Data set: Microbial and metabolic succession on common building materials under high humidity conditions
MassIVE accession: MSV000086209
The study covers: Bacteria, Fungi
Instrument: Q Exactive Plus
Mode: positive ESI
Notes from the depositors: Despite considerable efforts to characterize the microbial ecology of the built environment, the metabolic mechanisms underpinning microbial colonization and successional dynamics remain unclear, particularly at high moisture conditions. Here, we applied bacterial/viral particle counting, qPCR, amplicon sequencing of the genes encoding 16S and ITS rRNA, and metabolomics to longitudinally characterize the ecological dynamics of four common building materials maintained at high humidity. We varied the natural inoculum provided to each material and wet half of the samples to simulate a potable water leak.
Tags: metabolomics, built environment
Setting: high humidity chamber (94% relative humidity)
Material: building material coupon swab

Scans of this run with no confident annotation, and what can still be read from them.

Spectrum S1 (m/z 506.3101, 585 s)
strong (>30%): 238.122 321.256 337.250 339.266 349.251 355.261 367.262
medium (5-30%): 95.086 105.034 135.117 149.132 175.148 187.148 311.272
Fragments with one fitting formula: 149.132 C11H17+, 135.117 C10H15+, 95.086 C7H11+.

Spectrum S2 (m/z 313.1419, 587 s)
strong (>30%): 91.054 [C7H7+] 149.023 [C8H5O3+]
medium (5-30%): 67.055 [C5H7+] 81.070 [C6H9+] 95.086 [C7H11+] 109.101 [C8H13+] 135.116 [C10H15+] 173.132 [C13H17+]
weak (<5%): 92.058 93.070 [C7H9+] 121.101 123.117 137.132 159.117
[M+H]+ of C19H20O4; a weak lead is Benzyl butyl phthalate, CCCCOC(=O)c1ccccc1C(=O)OCc1ccccc1 or something close to it. Estimated probability 0.65.
Possible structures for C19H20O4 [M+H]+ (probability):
Benzyl butyl phthalate, CCCCOC(=O)c1ccccc1C(=O)OCc1ccccc1, p=13%
not listed, p=87%

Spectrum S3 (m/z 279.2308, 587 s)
strong (>30%): 67.055 [C5H7+] 81.070 [C6H9+] 95.086 [C7H11+] 149.023
medium (5-30%): 79.055 [C6H7+] 93.070 [C7H9+] 107.085 [C8H11+] 109.101 [C8H13+] 121.101 [C9H13+] 123.117 [C9H15+] 135.117 [C10H15+] 149.132 [C11H17+] 159.116 173.132
Composition C18H31O2+; not identified further. Likely class: Fatty Acyls. Estimated probability 1.00.

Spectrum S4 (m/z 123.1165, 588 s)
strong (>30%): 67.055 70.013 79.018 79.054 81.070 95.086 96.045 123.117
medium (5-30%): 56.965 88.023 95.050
Composition C9H15+; not identified further.

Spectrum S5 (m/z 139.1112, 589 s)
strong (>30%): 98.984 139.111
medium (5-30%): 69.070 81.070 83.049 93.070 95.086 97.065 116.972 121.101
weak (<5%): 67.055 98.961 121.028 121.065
Likely formula C9H14O ([M+H]+, ion C9H15O+).

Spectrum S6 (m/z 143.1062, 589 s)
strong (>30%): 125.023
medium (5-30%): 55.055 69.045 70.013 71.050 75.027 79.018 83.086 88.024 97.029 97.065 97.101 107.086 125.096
Likely formula C8H14O2 ([M+H]+, ion C8H15O2+). Much of the strong signal is not assigned to this ion.

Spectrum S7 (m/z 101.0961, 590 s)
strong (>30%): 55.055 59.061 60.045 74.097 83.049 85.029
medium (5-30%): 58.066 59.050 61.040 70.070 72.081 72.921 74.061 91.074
Likely formula C6H12O ([M+H]+, ion C6H13O+). Much of the strong signal is not assigned to this ion.

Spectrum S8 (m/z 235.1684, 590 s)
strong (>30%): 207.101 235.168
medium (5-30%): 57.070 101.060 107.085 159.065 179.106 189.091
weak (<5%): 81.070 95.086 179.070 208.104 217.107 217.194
Likely formula C15H22O2 ([M+H]+, ion C15H23O2+).

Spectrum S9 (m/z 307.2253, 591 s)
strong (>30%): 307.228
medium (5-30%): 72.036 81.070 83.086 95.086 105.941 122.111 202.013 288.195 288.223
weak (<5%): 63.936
Ion formula probably C19H31O3+.

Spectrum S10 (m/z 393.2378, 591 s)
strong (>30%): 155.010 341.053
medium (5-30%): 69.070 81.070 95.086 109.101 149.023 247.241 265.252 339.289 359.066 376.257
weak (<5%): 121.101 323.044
Likely formula C19H37O6P ([M+H]+, ion C19H38O6P+). Much of the strong signal is not assigned to this ion.

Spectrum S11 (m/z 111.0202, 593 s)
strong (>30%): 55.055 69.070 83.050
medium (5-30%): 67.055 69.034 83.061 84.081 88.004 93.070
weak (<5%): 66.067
Composition C4H8KO+; not identified further. Another ion of the same compound would help confirm this.

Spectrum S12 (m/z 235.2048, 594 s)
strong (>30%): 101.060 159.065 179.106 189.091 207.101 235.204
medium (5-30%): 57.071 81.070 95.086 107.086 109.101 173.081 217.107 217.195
Ion formula probably C16H27O+. Much of the strong signal is not assigned to this ion.

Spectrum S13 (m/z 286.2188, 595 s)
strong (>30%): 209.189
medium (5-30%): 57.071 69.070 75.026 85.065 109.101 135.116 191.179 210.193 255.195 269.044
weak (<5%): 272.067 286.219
Ranked ion formulas (unconfirmed): C16H32NOS+, score 0.66. The first would be C16H31NOS as [M+H]+. If C16H32NOS+: assigned ions: 209.189 C14H25O+, 191.179 C14H23+, 135.116 C10H15+, 109.101 C8H13+, 85.065 C5H9O+, 75.026 C3H7S+, 69.070 C5H9+, 57.071 C4H9+.

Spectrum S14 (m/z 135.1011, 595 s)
strong (>30%): 73.065 [C4H9O+ from *CCOCC]
medium (5-30%): 69.034 [C4H5O+ loss of C2H10O2] 89.060 [C4H9O2+ loss of C2H6O]
weak (<5%): 57.034 [C3H5O+ loss of C3H10O2] 59.050 74.069
Likely 2-(2-Ethoxyethoxy)ethanol, CCOCCOCCO (C6H14O3, [M+H]+). Likely class: Organooxygen compounds. Estimated probability 0.80.
Possible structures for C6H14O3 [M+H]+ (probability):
2-(2-Ethoxyethoxy)ethanol, CCOCCOCCO, p=80%
not listed, p=20%

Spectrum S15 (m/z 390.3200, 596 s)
strong (>30%): 81.070 [C6H9+] 95.086 [C7H11+] 149.023 245.226 [C18H29+] 355.285 [C21H39O4+ loss of H2O + NH3]
medium (5-30%): 57.070 [C4H9+] 67.055 [C5H7+] 69.070 [C5H9+] 71.086 [C5H11+] 83.086 [C6H11+] 97.101 [C7H13+] 109.101 [C8H13+] 223.064 263.237 [C18H31O+]
Likely formula C21H40O5 ([M+NH4]+, ion C21H44NO5+). Estimated probability 0.97.
